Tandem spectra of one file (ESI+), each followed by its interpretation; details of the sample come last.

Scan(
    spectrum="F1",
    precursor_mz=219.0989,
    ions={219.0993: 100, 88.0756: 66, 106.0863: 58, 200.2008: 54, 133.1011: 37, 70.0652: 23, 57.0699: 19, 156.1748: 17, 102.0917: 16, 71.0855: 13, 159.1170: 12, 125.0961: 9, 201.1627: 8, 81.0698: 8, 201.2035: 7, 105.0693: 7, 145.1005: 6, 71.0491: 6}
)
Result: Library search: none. Formula: undetermined. Fragments with one fitting formula: 145.1005 C11H13+, 133.1011 C10H13+, 125.0961 C8H13O+, 106.0863 C4H12NO2+, 105.0693 C8H9+, 102.0917 C5H12NO+, 88.0756 C4H10NO+, 81.0698 C6H9+, 71.0855 C5H11+, 71.0491 C4H7O+, 70.0652 C4H8N+, 57.0699 C4H9+. The spectrum may be mixed. Elutes at 182 s. CE 30.

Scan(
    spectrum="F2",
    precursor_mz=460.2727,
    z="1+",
    ions={150.0583: (100, "C5H12NO2S+"), 104.0528: (33, "C4H10NS+"), 133.0317: (33, "C5H9O2S+"), 232.0707: 10, 56.0495: (7, "C3H6N+"), 251.0694: 5, 136.0619: 5, 69.0699: (5, "C5H9+"), 125.0962: (5, "C8H13O+"), 97.1012: (4, "C7H13+"), 102.0548: 4, 233.0744: 3, 275.1997: 3, 122.0271: 3, 144.0807: 3, 107.0853: 3, 151.0613: 3, 81.0699: 3, 70.0651: 3, 211.1336: 3, 86.0962: 2, 93.0697: 2}
)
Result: Tentative composition C23H42NO6S+. Class: Carboxylic acids and derivatives. Elutes at 182 s. CE 30.

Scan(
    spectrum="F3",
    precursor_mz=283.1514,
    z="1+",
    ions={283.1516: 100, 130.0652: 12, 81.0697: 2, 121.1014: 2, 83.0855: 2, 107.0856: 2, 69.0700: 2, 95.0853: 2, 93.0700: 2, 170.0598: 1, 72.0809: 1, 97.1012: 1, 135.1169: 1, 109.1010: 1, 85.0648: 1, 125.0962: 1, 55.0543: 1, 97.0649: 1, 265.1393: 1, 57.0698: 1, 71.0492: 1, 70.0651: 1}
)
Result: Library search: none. Formula: undetermined. Fragments with one fitting formula: 130.0652 C9H8N+, 125.0962 C8H13O+, 121.1014 C9H13+, 109.1010 C8H13+, 107.0856 C8H11+, 97.1012 C7H13+, 97.0649 C6H9O+, 95.0853 C7H11+, 93.0700 C7H9+, 85.0648 C5H9O+, 83.0855 C6H11+, 81.0697 C6H9+, 72.0809 C4H10N+, 71.0492 C4H7O+, 70.0651 C4H8N+, 69.0700 C5H9+, 57.0698 C4H9+, 55.0543 C4H7+. Elutes at 183 s. CE 30.

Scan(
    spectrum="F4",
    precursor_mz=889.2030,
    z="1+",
    ions={331.0811: (100, "C17H15O7+"), 290.0786: (12, "C15H14O6+•"), 207.0652: (10, "C11H11O4+"), 332.0847: 9, 383.0973: (5, "C17H19O10+"), 507.1135: 4, 175.0389: 2, 889.1957: (2, "precursor")}
)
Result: [M+H]+ of C40H40O23; a weak lead is Tricin 7-[sinapoyl-(->2)-glucuronyl-(1->2)-glucuronide], COc1cc(C=CC(=O)OC2C(OC3C(Oc4cc(O)c5c(=O)cc(-c6cc(OC)c(O)c(OC)c6)oc5c4)OC(C(=O)O)C(O)C3O)OC(C(=O)O)C(O)C2O)cc(OC)c1O or something close to it. Class: Flavonoids. Elutes at 183 s. CE 30.
Ranked candidates for C40H40O23 [M+H]+: Tricin 7-[sinapoyl-(->2)-glucuronyl-(1->2)-glucuronide], COc1cc(C=CC(=O)OC2C(OC3C(Oc4cc(O)c5c(=O)cc(-c6cc(OC)c(O)c(OC)c6)oc5c4)OC(C(=O)O)C(O)C3O)OC(C(=O)O)C(O)C2O)cc(OC)c1O: 0.63 | other: 0.37

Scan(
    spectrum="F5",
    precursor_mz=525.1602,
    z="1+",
    ions={127.0389: (100, "C6H7O3+"), 97.0283: (44, "C5H5O2+"), 353.1129: 30, 494.1923: 20, 325.1175: 10, 167.0703: (7, "C9H11O3+"), 335.1009: 7, 313.1180: 6, 289.0919: (6, "C12H17O8+"), 385.1401: 5, 137.0595: 3, 329.0639: 3, 128.0424: 3, 405.1916: 3, 379.1689: 3, 140.0705: 2, 161.0595: 2, 295.1077: 2, 279.1137: 2}
)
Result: Likely formula C24H28O13 ([M+H]+, ion C24H29O13+). Elutes at 184 s. CE 30.
Ranked candidates for C24H28O13 [M+H]+: Cc1occc(=O)c1OC1OC(COC2OCC(O)(COC(=O)c3ccccc3)C2O)C(O)C(O)C1O (in silico): 0.10 | Cc1occc(=O)c1OC1OC(CO)C(O)C(O)C1OC1OCC(O)(COC(=O)c2ccccc2)C1O (in silico): 0.04 | other: 0.86

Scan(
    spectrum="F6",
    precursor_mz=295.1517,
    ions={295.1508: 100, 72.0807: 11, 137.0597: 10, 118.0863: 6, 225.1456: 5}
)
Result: Composition C14H24NaO5+; not identified further. This ion alone may not settle the call. The spectrum may be mixed. Elutes at 183 s. CE 30.

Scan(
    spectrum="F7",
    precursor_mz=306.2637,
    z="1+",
    ions={306.2637: (100, "precursor"), 244.2271: (30, "C14H30NO2+ (C2H6O2 lost)"), 200.2008: (18, "C12H26NO+"), 164.0705: 3, 70.0651: (2, "C4H8N+"), 245.2303: 2, 146.1175: (2, "C7H16NO2+"), 132.1019: (2, "C6H14NO2+"), 88.0756: (2, "C4H10NO+"), 288.2535: (2, "C16H34NO3+ (H2O lost)"), 152.0565: 2, 201.2045: 1, 138.0916: 1, 102.0912: 1, 156.1743: 1, 157.0758: 1, 182.0811: 1, 261.0870: 1, 84.0807: 1, 71.0854: 1, 158.0600: 1}
)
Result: Tentatively 2-[2-[2-(2-hydroxyethoxy)ethyl-octylamino]ethoxy]ethanol, CCCCCCCCN(CCOCCO)CCOCCO (C16H35NO4, [M+H]+). Elutes at 183 s. CE 30.
Ranked candidates for C16H35NO4 [M+H]+: 2-[2-[2-(2-hydroxyethoxy)ethyl-octylamino]ethoxy]ethanol, CCCCCCCCN(CCOCCO)CCOCCO: 0.58 | other: 0.42

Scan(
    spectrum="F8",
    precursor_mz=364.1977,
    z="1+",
    ions={136.0617: (100, "C5H6N5+"), 364.1979: (89, "precursor"), 346.1880: (14, "C17H24N5O3+ (H2O lost)"), 137.0459: (7, "C5H5N4O+"), 211.1328: (6, "C12H19O3+"), 193.1223: 4, 319.2024: 4, 345.1815: 3, 347.1710: 3, 230.1538: 3, 248.1648: 2, 320.2063: 2, 137.0663: 2}
)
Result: Tentative composition C17H26N5O4+. Elutes at 183 s. CE 30.

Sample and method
Sample origin: Medicago sativa (alfalfa silage)
MS platform: Thermo Orbitrap Exploris 120
Study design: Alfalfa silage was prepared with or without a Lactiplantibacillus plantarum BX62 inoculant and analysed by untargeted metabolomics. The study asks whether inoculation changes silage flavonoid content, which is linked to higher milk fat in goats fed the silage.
Method: positive mode
Treatment: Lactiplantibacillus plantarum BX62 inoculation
Material: alfalfa silage
Sample metadata: chromatography: Reversed phase; Phenomenex Kinetex HILIC (50 x 2.1 mm, 2.6 μm); factor: BX62 inoculation
Study: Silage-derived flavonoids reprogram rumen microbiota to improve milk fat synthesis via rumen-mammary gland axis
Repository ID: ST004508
